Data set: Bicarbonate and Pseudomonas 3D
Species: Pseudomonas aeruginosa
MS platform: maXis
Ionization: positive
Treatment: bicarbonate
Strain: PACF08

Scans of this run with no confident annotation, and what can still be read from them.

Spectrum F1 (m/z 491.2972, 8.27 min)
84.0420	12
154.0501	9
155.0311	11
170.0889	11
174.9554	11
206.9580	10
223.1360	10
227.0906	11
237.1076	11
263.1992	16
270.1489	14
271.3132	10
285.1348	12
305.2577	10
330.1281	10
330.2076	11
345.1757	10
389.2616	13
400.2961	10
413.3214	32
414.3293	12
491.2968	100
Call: No annotation.

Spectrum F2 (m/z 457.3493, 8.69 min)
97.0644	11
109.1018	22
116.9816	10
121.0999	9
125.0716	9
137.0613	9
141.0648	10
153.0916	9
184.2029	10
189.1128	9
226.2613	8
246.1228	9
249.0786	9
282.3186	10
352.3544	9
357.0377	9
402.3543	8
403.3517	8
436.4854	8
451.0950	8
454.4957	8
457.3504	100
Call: Small ions: 125.0716 C6H9N2O+, 109.1018 C8H13+.

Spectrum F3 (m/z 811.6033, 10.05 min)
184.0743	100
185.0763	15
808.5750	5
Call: A weak lead: PC 38:4, C46H84NO8P, [M+H]+. What was isolated is the M+1 isotope of that ion.

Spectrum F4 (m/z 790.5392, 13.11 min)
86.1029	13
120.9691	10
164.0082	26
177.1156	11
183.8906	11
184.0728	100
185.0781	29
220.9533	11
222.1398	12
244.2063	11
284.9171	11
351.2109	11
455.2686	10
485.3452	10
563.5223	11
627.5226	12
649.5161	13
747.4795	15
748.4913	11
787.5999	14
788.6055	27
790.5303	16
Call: Tentative composition C43H78NNaO8P+. Another ion of the same compound would help confirm this.
Annotated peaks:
- 120.9691: C2H2O4P+
- 164.0082: C2H8NNaO4P+
- 177.1156: C11H15NO+•
- 244.2063: C17H26N+
- 455.2686: C26H41NaO3P+
- 747.4795: C40H71NNaO8P+•
- 748.4913: C40H72NNaO8P+ (C3H6 lost)
- 790.5303: precursor
